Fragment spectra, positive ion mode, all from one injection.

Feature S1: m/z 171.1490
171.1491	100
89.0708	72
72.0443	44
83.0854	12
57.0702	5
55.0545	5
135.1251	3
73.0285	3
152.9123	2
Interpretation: C9H19N2O+; most likely C9H18N2O as [M+H]+. No structure assigned. Estimated probability 0.89. Eluted at 15.6 min.
Possible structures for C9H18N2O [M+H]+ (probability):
  3-Cyclohexyl-1,1-dimethylurea, CN(C)C(=O)NC1CCCCC1 (0.16)
  none of these (0.84)
Annotated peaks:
  55.0545: C4H7+
  57.0702: C4H9+
  72.0443: C3H6NO+ (loss of C6H13N)
  83.0854: C6H11+ (loss of C3H8N2O)
  89.0708: C3H9N2O+ (loss of C6H10)
  171.1491: precursor

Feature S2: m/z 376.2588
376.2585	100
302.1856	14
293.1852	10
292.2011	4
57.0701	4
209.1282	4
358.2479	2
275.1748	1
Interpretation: Likely CC(C)(C)C(=O)Nc1cc(NC(=O)C(C)(C)C)cc(NC(=O)C(C)(C)C)c1 (C21H33N3O3, [M+H]+). Likely class: Benzene and substituted derivatives. Estimated probability 0.76. Eluted at 15.7 min.
Possible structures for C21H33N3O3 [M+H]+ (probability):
  CC(C)(C)C(=O)Nc1cc(NC(=O)C(C)(C)C)cc(NC(=O)C(C)(C)C)c1 (0.76)
  none of these (0.24)
Annotated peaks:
  57.0701: C4H9+ from *C(C)(C)C
  209.1282: C11H17N2O2+
  275.1748: C16H23N2O2+ from *c1cc(NC(=O)C(C)(C)C)cc(NC(=O)C(C)(C)C)c1
  292.2011: C16H26N3O2+ from *Nc1cc(NC(=O)C(C)(C)C)cc(NC(=O)C(C)(C)C)c1
  293.1852: C16H25N2O3+ (loss of C5H9N)
  302.1856: C17H24N3O2+ (loss of C4H10O)
  358.2479: C21H32N3O2+ (loss of H2O)
  376.2585: precursor

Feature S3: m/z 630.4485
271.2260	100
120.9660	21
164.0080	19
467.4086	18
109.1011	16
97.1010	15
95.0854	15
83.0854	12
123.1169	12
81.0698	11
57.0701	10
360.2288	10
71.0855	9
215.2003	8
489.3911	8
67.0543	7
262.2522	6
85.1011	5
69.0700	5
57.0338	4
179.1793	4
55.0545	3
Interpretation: Probably PE 29:1, C34H66NO8P, as [M+H-H2O]+. Estimated probability 0.75. Eluted at 15.8 min.
Annotated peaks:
  57.0338: C3H5O+
  57.0701: C4H9+
  67.0543: C5H7+
  69.0700: C5H9+
  71.0855: C5H11+
  81.0698: C6H9+
  83.0854: C6H11+
  85.1011: C6H13+
  95.0854: C7H11+
  97.1010: C7H13+
  109.1011: C8H13+
  123.1169: C9H15+
  215.2003: C13H27O2+
  262.2522: C18H32N+
  271.2260: C16H31O3+
  360.2288: C18H35NO4P+
  467.4086: C29H55O4+

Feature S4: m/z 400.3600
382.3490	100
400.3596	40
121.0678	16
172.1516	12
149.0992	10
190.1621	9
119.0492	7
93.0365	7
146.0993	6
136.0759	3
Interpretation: Mass differences fit H2O to 382.3490. Formula candidates: C24H50NOS+ 0.21. Eluted at 15.8 min.

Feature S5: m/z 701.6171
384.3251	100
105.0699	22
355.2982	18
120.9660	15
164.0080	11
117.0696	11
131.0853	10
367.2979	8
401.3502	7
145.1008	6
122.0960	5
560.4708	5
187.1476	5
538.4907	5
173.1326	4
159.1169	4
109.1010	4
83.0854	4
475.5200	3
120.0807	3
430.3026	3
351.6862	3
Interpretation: Best ion formula, uncertain: C44H81N2O4+. Estimated probability 0.67. Eluted at 15.8 min.
Possible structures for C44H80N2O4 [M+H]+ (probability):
  CCCCCCC(O)CCCCCCCCCCC(=O)NCc1cccc(CNC(=O)CCCCCCCCCCC(O)CCCCCC)c1 (0.52)
  none of these (0.48)
Annotated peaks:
  105.0699: C8H9+
  117.0696: C9H9+
  122.0960: C8H12N+
  131.0853: C10H11+
  145.1008: C11H13+
  159.1169: C12H15+
  173.1326: C13H17+
  187.1476: C14H19+
  355.2982: C25H39O+
  384.3251: C26H42NO+

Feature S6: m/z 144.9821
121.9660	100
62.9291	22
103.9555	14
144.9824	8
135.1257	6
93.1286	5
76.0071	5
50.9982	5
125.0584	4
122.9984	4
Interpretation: Likely inorganic or metal-containing ion. Estimated probability 0.80. Eluted at 15.9 min.

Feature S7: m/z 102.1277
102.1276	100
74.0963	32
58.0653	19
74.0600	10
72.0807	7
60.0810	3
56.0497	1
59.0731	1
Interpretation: C6H16N+; most likely C6H15N as [M+H]+. No structure assigned. Likely class: Organonitrogen compounds. Estimated probability 0.90. Eluted at 15.9 min.
Possible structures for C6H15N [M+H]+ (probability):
  Triethylamine, CCN(CC)CC (0.44)
  none of these (0.56)
Annotated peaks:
  58.0653: C3H8N+ (loss of C3H8)
  60.0810: C3H10N+ (loss of C3H6)
  72.0807: C4H10N+ (loss of C2H6)
  74.0963: C4H12N+ (loss of C2H4)
  102.1276: precursor

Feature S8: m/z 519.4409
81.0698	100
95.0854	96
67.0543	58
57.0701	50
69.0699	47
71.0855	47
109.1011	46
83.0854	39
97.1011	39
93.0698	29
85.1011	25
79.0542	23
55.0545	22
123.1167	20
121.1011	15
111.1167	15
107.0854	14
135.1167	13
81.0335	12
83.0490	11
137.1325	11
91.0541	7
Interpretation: Best ion formula, uncertain: C33H59O4+. Likely class: Glycerolipids. Estimated probability 0.76. Eluted at 15.9 min.
Annotated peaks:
  55.0545: C4H7+
  57.0701: C4H9+
  67.0543: C5H7+
  69.0699: C5H9+
  71.0855: C5H11+
  79.0542: C6H7+
  81.0335: C5H5O+
  81.0698: C6H9+
  83.0490: C5H7O+
  83.0854: C6H11+
  85.1011: C6H13+
  91.0541: C7H7+
  93.0698: C7H9+
  95.0854: C7H11+
  97.1011: C7H13+
  107.0854: C8H11+
  109.1011: C8H13+
  111.1167: C8H15+
  121.1011: C9H13+
  123.1167: C9H15+
  135.1167: C10H15+
  137.1325: C10H17+

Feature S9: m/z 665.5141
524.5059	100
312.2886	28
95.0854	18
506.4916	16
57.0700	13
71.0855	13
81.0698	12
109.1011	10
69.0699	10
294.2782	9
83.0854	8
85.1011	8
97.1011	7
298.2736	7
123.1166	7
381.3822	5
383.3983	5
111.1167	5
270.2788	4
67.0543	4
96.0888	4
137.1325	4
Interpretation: By mass alone: 123.1166 C9H15+, 109.1011 C8H13+, 97.1011 C7H13+, 95.0854 C7H11+, 85.1011 C6H13+, 83.0854 C6H11+, 81.0698 C6H9+, 71.0855 C5H11+, 69.0699 C5H9+, 57.0700 C4H9+. Eluted at 16.0 min.

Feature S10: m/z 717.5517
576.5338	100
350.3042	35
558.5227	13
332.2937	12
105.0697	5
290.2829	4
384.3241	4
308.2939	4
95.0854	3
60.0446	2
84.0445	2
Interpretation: A weak lead: PE-Cer 37:2;O3, C39H77N2O7P, [M+H]+. Estimated probability 0.54. Eluted at 16.0 min.
Annotated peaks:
  105.0697: C8H9+
  290.2829: C20H36N+
  332.2937: C22H38NO+
  350.3042: C22H40NO2+
  558.5227: C37H68NO2+
  576.5338: C37H70NO3+

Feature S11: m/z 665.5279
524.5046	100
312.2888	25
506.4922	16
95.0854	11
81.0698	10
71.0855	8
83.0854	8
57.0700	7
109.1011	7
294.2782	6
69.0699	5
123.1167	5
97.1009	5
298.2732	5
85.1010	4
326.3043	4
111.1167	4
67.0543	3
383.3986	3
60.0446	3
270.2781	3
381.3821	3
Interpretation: By mass alone: 109.1011 C8H13+, 95.0854 C7H11+, 83.0854 C6H11+, 81.0698 C6H9+, 71.0855 C5H11+, 69.0699 C5H9+, 57.0700 C4H9+. Eluted at 16.1 min.

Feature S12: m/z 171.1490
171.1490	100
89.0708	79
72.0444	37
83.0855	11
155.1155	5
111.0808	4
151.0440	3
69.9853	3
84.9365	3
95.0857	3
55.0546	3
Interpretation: C9H19N2O+; most likely C9H18N2O as [M+H]+. No structure assigned. Estimated probability 0.89. Eluted at 16.1 min.
Possible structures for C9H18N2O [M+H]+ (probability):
  3-Cyclohexyl-1,1-dimethylurea, CN(C)C(=O)NC1CCCCC1 (0.16)
  none of these (0.84)
Annotated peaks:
  72.0444: C3H6NO+ (loss of C6H13N)
  83.0855: C6H11+ (loss of C3H8N2O)
  89.0708: C3H9N2O+ (loss of C6H10)
  111.0808: C7H11O+ (loss of C2H8N2)
  171.1490: precursor

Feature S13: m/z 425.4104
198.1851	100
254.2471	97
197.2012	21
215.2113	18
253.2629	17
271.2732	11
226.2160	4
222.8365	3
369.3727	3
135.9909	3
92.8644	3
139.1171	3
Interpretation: Best ion formula, uncertain: C26H53N2O2+. Estimated probability 0.61. Eluted at 16.2 min.
Annotated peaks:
  197.2012: C12H25N2+
  198.1851: C12H24NO+
  215.2113: C12H27N2O+
  226.2160: C14H28NO+
  253.2629: C16H33N2+
  254.2471: C16H32NO+
  271.2732: C16H35N2O+

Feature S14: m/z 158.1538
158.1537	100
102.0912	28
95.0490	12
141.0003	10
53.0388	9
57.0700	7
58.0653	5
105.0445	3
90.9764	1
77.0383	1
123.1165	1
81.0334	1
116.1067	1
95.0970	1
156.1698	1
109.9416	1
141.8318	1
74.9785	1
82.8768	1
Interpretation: C9H20NO+; most likely C9H19NO as [M+H]+. No structure assigned. Estimated probability 0.71. Eluted at 16.2 min.
Annotated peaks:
  53.0388: C4H5+
  57.0700: C4H9+
  58.0653: C3H8N+
  102.0912: C5H12NO+ (loss of C4H8)
  158.1537: precursor

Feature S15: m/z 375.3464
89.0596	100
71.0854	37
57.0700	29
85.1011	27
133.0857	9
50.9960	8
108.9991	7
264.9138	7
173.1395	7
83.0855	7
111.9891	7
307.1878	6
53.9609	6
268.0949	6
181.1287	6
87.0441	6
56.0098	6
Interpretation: [M+H]+ of C22H46O4; a weak lead is 1-[2-[2-(2-butoxyethoxy)ethoxy]ethoxy]dodecane, CCCCCCCCCCCCOCCOCCOCCOCCCC or something close to it. Likely class: Organooxygen compounds. Estimated probability 0.58. Eluted at 16.2 min.
Possible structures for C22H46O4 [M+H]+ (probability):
  1-[2-[2-(2-butoxyethoxy)ethoxy]ethoxy]dodecane, CCCCCCCCCCCCOCCOCCOCCOCCCC (0.58)
  2-[2-(2-hexadecoxyethoxy)ethoxy]ethanol, CCCCCCCCCCCCCCCCOCCOCCOCCO (0.09)
  none of these (0.33)
Annotated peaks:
  57.0700: C4H9+
  71.0854: C5H11+
  83.0855: C6H11+
  85.1011: C6H13+
  87.0441: C4H7O2+

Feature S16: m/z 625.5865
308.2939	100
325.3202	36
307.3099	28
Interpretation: [M+H]+ of C38H76N2O4; a weak lead is CCCCCCC(O)CCCCCCCCCCC(=O)NCCNC(=O)CCCCCCCCCCC(O)CCCCCC or something close to it. Estimated probability 0.54. Eluted at 16.2 min.
Possible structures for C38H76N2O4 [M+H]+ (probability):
  CCCCCCC(O)CCCCCCCCCCC(=O)NCCNC(=O)CCCCCCCCCCC(O)CCCCCC (0.54)
  none of these (0.46)
Annotated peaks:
  307.3099: C20H39N2+
  308.2939: C20H38NO+
  325.3202: C20H41N2O+

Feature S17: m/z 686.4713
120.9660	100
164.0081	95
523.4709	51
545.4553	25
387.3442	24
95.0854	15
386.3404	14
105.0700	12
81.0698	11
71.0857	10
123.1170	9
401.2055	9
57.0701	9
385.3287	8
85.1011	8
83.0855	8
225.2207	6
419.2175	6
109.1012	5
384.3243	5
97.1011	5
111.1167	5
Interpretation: Composition C35H70NNaO8P+; not identified further. Likely class: Glycerophospholipids. Estimated probability 0.97. Eluted at 16.3 min.
Annotated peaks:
  57.0701: C4H9+
  71.0857: C5H11+
  81.0698: C6H9+
  83.0855: C6H11+
  85.1011: C6H13+
  95.0854: C7H11+
  97.1011: C7H13+
  105.0700: C8H9+
  109.1012: C8H13+
  111.1167: C8H15+
  123.1170: C9H15+
  164.0081: C2H8NNaO4P+
  225.2207: C15H29O+
  401.2055: C18H35NaO6P+
  419.2175: C18H37NaO7P+
  523.4709: C33H63O4+

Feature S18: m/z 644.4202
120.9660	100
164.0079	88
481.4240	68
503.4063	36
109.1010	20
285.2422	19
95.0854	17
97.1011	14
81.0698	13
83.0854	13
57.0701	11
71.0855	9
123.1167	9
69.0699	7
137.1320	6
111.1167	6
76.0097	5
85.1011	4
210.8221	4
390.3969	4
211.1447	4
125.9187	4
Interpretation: By mass alone: 137.1320 C10H17+, 123.1167 C9H15+, 111.1167 C8H15+, 109.1010 C8H13+, 97.1011 C7H13+, 95.0854 C7H11+, 83.0854 C6H11+, 81.0698 C6H9+, 71.0855 C5H11+, 69.0699 C5H9+, 57.0701 C4H9+. Eluted at 16.4 min.

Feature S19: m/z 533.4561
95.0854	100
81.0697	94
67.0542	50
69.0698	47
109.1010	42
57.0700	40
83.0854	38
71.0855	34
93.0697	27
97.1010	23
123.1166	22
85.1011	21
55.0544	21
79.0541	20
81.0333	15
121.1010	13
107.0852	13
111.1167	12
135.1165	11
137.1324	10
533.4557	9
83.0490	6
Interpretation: Best ion formula, uncertain: C34H61O4+. Estimated probability 0.77. Eluted at 16.4 min.
Annotated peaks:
  55.0544: C4H7+
  57.0700: C4H9+
  67.0542: C5H7+
  69.0698: C5H9+
  71.0855: C5H11+
  79.0541: C6H7+
  81.0333: C5H5O+
  81.0697: C6H9+
  83.0490: C5H7O+
  83.0854: C6H11+
  85.1011: C6H13+
  93.0697: C7H9+
  95.0854: C7H11+
  97.1010: C7H13+
  107.0852: C8H11+
  109.1010: C8H13+
  111.1167: C8H15+
  121.1010: C9H13+
  123.1166: C9H15+
  135.1165: C10H15+
  137.1324: C10H17+
  533.4557: precursor

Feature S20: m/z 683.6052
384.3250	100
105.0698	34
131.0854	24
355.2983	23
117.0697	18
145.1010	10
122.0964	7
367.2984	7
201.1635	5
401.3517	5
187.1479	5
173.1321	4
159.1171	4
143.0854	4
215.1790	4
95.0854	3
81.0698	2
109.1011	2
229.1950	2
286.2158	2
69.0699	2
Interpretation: By mass alone: 145.1010 C11H13+, 131.0854 C10H11+, 122.0964 C8H12N+, 117.0697 C9H9+, 105.0698 C8H9+. Eluted at 16.6 min.

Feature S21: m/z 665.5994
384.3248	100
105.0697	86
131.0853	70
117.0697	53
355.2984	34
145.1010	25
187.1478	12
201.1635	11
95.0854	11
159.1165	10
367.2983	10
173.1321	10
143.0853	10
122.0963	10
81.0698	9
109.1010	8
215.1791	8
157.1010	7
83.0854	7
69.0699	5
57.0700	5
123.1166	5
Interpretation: Best ion formula, uncertain: C44H77N2O2+. Estimated probability 0.53. Eluted at 16.6 min.
Possible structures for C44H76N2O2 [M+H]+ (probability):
  CCCCCCCCC=CCCCCCCCC(=O)NCc1cccc(CNC(=O)CCCCCCCC=CCCCCCCCC)c1 (0.16)
  CCCCCCCCC=CCCCCCCCC(=O)NCc1ccc(CNC(=O)CCCCCCCC=CCCCCCCCC)cc1 (0.05)
  none of these (0.79)
Annotated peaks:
  57.0700: C4H9+
  69.0699: C5H9+
  81.0698: C6H9+
  83.0854: C6H11+
  95.0854: C7H11+
  105.0697: C8H9+
  109.1010: C8H13+
  117.0697: C9H9+
  122.0963: C8H12N+
  123.1166: C9H15+
  131.0853: C10H11+
  143.0853: C11H11+
  145.1010: C11H13+
  157.1010: C12H13+
  159.1165: C12H15+
  173.1321: C13H17+
  187.1478: C14H19+
  201.1635: C15H21+
  215.1791: C16H23+
  355.2984: C25H39O+
  367.2983: C26H39O+
  384.3248: C26H42NO+

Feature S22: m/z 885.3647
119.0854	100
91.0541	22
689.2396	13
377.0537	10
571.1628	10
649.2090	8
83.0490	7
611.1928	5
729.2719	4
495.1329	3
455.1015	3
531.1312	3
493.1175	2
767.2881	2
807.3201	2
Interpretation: [M+H]+ of C53H58O8P2; best candidate, uncertain: CC(C)(c1ccccc1)c1ccc(OP2(=O)OCC3(CO2)COP(=O)(Oc2ccc(C(C)(C)c4ccccc4)cc2C(C)(C)c2ccccc2)OC3)c(C(C)(C)c2ccccc2)c1. Estimated probability 0.58. Eluted at 16.7 min.
Possible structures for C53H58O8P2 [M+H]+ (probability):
  CC(C)(c1ccccc1)c1ccc(OP2(=O)OCC3(CO2)COP(=O)(Oc2ccc(C(C)(C)c4ccccc4)cc2C(C)(C)c2ccccc2)OC3)c(C(C)(C)c2ccccc2)c1 (0.58)
  none of these (0.42)
Annotated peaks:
  83.0490: C5H7O+
  91.0541: C7H7+
  119.0854: C9H11+
  377.0537: C14H19O8P2+
  571.1628: C29H33O8P2+
  649.2090: C35H39O8P2+

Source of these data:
Organism: Bacteroides thetaiotaomicron
Study design: Gut bacterium Bacteroides thetaiotaomicron was grown with alkyne-labelled palmitic acid to trace its sphingolipids to mouse host tissues. Wild-type and a sphingolipid-null mutant were compared for lipid transfer and effects on skin. These runs are bacterial culture MS analyses with isotope-labelled and alkyne-labelled precursors.
This injection: strain: VPI-5482; method: positive mode, data-dependent MS2; genotype: wild type; treatment: alkyne palmitic acid
Data set: Labeled B. thetaiotaomicron sphingolipids and host systems
Repository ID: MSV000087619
